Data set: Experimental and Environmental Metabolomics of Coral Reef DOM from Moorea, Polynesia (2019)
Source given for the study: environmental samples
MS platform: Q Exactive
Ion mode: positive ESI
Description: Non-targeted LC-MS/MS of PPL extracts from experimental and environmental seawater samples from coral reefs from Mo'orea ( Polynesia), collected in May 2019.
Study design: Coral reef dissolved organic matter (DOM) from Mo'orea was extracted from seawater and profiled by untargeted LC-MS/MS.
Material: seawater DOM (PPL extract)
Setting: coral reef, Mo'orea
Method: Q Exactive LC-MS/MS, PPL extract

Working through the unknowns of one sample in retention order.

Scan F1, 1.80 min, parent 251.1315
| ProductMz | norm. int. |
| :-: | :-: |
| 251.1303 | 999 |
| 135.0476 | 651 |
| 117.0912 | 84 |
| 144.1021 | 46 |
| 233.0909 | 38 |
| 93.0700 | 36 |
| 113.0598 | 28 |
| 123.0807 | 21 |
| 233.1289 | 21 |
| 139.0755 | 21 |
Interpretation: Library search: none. Candidate ion formulas, none certain: C11H23O4S+, score 0.36. Fragments with one fitting formula: 117.0912 C6H13O2+, 93.0700 C7H9+.

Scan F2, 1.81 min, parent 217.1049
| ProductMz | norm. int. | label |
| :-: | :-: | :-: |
| 217.1055 | 999 | C8H18NaO5+ precursor |
| 95.0856 | 728 | C7H11+ |
| 155.1068 | 679 |  |
| 113.0962 | 395 | C7H13O+ |
| 97.0649 | 376 | C6H9O+ |
| 134.1177 | 82 |  |
| 135.1214 | 62 |  |
| 93.0699 | 47 | C7H9+ |
| 137.0962 | 32 |  |
| 109.1013 | 29 |  |
Interpretation: Tentative composition C8H18NaO5+. May be an in-source fragment.

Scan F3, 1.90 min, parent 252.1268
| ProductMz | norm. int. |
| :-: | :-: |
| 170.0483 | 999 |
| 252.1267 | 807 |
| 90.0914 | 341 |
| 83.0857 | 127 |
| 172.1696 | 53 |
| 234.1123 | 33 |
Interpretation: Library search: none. Candidate ion formulas, none certain: C10H22NO4S+, score 0.83. If right, neutral C10H21NO4S, [M+H]+. Under C10H22NO4S+: assigned ions: 172.1696 C10H22NO+, 170.0483 C4H12NO4S+, 90.0914 C4H12NO+, 83.0857 C6H11+.

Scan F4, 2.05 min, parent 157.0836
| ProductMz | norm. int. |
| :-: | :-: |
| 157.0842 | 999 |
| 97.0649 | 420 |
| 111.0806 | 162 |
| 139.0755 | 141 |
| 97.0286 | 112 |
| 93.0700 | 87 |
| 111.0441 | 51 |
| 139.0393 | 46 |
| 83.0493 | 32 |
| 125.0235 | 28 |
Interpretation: Composition C6H14NaO3+; not identified further. This ion alone may not settle the call.

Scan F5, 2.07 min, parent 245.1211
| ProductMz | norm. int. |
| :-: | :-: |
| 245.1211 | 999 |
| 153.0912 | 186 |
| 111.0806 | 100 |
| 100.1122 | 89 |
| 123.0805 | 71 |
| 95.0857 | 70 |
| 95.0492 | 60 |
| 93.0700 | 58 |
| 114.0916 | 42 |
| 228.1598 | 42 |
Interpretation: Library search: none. No formula scored well. Fragments with one fitting formula: 153.0912 C9H13O2+, 111.0806 C7H11O+, 95.0857 C7H11+, 95.0492 C6H7O+, 93.0700 C7H9+.

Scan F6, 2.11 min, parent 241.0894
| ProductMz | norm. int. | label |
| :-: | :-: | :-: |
| 179.0704 | 999 | C10H11O3+ (C2H6S lost) |
| 151.0392 | 755 | C8H7O3+ (C4H10S lost) |
| 241.0890 | 103 | C12H17O3S+ precursor |
| 137.0963 | 57 | C9H13O+ |
| 165.0735 | 39 |  |
| 151.0748 | 35 |  |
| 149.0600 | 33 |  |
| 109.0649 | 32 |  |
| 135.0805 | 32 |  |
| 223.1093 | 30 |  |
Interpretation: Tentative composition C12H17O3S+.
Ranked candidates for C12H17O3S [M]+: COc1cc(C(=O)CC[S+](C)C)ccc1O (in silico): 0.14; not listed: 0.86

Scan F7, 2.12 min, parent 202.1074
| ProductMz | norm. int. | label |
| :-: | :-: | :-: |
| 142.1592 | 999 |  |
| 102.0915 | 658 |  |
| 100.1122 | 306 |  |
| 167.1068 | 212 |  |
| 125.0598 | 206 | C7H9O2+ (C2H7NO2 lost) |
| 185.0813 | 177 | C9H13O4+ (NH3 lost) |
| 202.1072 | 145 | C9H16NO4+ precursor |
| 167.0704 | 110 | C9H11O3+ (H2O + NH3 lost) |
| 88.0758 | 90 |  |
| 149.0962 | 71 |  |
Interpretation: Composition C9H16NO4+; not identified further.

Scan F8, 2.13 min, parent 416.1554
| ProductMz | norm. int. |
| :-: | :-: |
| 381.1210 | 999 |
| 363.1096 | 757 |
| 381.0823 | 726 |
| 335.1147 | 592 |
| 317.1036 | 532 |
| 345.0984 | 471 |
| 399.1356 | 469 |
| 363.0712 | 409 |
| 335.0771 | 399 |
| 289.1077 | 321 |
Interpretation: Composition C18H26NO10+; not identified further.
